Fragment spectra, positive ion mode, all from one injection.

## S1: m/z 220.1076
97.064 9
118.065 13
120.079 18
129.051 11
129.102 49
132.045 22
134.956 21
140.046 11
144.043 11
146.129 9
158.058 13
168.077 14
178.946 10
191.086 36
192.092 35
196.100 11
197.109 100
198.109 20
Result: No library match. Formula: undetermined. By mass alone: 146.129 C6H16N3O+. RT = 357 s

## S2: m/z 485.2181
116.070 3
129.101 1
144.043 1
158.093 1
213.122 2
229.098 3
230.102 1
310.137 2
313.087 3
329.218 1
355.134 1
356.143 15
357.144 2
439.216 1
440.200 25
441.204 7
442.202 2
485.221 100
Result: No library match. Formula: undetermined. Precursor loses CH3NO to 440.200. By mass alone: 116.070 C5H10NO2+. RT = 358 s

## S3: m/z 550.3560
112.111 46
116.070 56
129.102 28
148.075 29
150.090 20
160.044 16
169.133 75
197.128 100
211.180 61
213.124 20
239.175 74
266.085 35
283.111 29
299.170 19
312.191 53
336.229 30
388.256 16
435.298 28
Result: Ion C28H48N5O6+, likely [M+H]+ of C28H47N5O6; structure open. This scan alone may not settle the call. Estimated probability 0.86. RT = 359 s.
Fragment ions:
- m/z 112.111 C7H14N+
- m/z 116.070 C5H10NO2+
- m/z 148.075 C9H10NO+
- m/z 150.090 C9H12NO+
- m/z 169.133 C9H17N2O+
- m/z 197.128 C10H17N2O2+
- m/z 211.180 C12H23N2O+
- m/z 266.085 C10H12N5O4+
- m/z 283.111 C21H15O+
- m/z 299.170 C13H23N4O4+
- m/z 336.229 C18H30N3O3+

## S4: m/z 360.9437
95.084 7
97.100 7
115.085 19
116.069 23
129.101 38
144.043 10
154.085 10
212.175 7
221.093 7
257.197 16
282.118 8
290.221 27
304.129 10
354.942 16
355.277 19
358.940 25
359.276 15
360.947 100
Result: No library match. Formula: undetermined. By mass alone: 116.069 C5H10NO2+, 115.085 C5H11N2O+, 97.100 C7H13+. RT = 361 s

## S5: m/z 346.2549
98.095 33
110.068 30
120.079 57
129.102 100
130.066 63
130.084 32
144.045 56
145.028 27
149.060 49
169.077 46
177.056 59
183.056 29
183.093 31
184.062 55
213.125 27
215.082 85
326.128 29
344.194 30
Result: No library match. Formula: undetermined. By mass alone: 98.095 C6H12N+. RT = 361 s

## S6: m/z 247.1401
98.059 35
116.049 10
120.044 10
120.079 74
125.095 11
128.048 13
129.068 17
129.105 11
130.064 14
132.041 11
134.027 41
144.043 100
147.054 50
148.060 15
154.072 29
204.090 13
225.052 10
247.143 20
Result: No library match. Formula candidates: C14H19N2O2+ 0.34. RT = 362 s

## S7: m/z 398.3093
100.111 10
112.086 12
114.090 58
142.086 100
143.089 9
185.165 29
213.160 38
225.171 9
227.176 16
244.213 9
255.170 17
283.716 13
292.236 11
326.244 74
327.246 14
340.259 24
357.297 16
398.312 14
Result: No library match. Formula: undetermined. By mass alone: 100.111 C6H14N+. RT = 363 s

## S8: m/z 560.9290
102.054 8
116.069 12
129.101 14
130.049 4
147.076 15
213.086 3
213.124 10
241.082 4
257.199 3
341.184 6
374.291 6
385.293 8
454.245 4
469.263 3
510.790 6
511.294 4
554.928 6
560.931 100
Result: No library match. Formula: undetermined. By mass alone: 116.069 C5H10NO2+, 102.054 C4H8NO2+. RT = 365 s

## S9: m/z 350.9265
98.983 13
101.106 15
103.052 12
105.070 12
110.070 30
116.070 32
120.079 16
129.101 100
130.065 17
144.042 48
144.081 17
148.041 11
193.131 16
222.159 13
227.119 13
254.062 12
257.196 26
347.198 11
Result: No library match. Formula: undetermined. By mass alone: 116.070 C5H10NO2+, 101.106 C5H13N2+. RT = 366 s

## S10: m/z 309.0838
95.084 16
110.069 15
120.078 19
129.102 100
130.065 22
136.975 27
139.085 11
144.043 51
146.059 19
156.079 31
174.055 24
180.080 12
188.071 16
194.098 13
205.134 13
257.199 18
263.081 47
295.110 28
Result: Best ion formula, uncertain: C17H13N2O4+. This scan alone may not settle the call. RT = 367 s

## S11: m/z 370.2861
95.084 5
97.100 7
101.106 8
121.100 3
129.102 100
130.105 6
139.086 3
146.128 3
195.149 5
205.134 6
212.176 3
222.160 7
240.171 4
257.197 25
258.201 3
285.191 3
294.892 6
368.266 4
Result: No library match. Formula candidates: C20H40N3OS+ 0.15. By mass alone: 101.106 C5H13N2+, 97.100 C7H13+. RT = 367 s

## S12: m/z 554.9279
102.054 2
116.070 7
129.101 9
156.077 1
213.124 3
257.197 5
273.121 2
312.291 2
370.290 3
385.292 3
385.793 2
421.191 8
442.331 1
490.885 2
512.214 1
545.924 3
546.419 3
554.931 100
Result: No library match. Formula: undetermined. By mass alone: 116.070 C5H10NO2+, 102.054 C4H8NO2+. RT = 370 s

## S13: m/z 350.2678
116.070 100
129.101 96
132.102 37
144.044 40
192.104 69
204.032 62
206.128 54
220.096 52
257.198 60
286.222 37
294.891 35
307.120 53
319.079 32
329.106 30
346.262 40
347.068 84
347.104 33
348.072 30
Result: Best ion formula, uncertain: C21H36NO3+. Some main peaks are unassigned, so the spectrum may be mixed. RT = 371 s

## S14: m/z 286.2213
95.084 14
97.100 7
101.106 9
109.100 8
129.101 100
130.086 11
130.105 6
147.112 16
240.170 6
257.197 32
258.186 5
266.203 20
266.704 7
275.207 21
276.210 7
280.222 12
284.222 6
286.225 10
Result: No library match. Formula: undetermined. By mass alone: 101.106 C5H13N2+, 97.100 C7H13+. RT = 374 s

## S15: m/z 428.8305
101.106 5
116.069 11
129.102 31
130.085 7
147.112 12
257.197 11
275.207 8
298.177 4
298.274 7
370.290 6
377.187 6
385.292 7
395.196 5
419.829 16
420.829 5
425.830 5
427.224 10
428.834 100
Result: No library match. Formula: undetermined. By mass alone: 116.069 C5H10NO2+, 101.106 C5H13N2+. RT = 375 s

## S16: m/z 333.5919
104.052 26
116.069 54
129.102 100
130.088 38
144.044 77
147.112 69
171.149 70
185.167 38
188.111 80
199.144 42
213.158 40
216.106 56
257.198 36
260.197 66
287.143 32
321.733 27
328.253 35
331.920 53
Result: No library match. Formula: undetermined. By mass alone: 116.069 C5H10NO2+. RT = 377 s

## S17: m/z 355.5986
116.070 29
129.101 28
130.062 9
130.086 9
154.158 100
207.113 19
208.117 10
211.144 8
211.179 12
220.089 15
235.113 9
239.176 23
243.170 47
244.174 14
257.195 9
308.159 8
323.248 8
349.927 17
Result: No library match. Formula: undetermined. By mass alone: 154.158 C10H20N+, 116.070 C5H10NO2+. RT = 377 s

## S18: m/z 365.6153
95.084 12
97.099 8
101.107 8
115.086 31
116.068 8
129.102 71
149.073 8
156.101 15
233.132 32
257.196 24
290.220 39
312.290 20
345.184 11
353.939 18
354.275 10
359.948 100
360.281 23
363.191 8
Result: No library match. Formula: undetermined. By mass alone: 116.068 C5H10NO2+, 115.086 C5H11N2O+, 101.107 C5H13N2+, 97.099 C7H13+. RT = 379 s

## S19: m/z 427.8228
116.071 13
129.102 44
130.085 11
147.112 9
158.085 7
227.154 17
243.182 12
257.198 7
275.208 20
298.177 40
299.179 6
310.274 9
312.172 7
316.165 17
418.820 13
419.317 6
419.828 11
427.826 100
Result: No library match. Formula: undetermined. By mass alone: 116.071 C5H10NO2+. RT = 379 s

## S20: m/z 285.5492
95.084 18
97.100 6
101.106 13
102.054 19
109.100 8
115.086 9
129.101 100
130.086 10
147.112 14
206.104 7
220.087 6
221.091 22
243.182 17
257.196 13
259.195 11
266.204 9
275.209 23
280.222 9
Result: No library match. Formula: undetermined. RT = 380 s

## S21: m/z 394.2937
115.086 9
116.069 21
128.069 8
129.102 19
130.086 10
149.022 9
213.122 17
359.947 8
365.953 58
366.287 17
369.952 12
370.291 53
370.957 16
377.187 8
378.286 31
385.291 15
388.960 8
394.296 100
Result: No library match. Formula: undetermined. By mass alone: 116.069 C5H10NO2+, 115.086 C5H11N2O+. RT = 382 s

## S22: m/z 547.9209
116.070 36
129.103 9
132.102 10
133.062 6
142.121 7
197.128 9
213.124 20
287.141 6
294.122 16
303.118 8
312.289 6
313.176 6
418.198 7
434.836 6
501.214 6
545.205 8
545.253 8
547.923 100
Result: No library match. Formula: undetermined. By mass alone: 116.070 C5H10NO2+. RT = 382 s

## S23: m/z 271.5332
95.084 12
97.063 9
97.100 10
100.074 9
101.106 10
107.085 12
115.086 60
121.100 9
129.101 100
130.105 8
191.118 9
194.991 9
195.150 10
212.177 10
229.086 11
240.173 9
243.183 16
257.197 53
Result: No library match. Formula: undetermined. RT = 383 s

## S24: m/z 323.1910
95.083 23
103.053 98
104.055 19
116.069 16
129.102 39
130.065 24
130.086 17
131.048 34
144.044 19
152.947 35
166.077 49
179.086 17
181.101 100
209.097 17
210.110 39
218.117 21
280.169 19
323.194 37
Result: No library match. Formula: undetermined. By mass alone: 116.069 C5H10NO2+. RT = 384 s

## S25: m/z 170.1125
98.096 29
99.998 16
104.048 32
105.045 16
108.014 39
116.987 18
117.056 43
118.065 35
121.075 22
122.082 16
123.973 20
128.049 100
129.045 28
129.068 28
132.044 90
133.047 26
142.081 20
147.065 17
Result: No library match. Formula: undetermined. Precursor loses C2H4 to 142.081. RT = 385 s

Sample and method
Source: Photorhabdus or Xenorhabdus
Acquired on: impact
Preparation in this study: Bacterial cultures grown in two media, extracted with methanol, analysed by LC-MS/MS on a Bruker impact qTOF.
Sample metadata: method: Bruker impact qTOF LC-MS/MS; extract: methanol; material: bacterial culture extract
Project: PhotoXeno Thai screen
Accession: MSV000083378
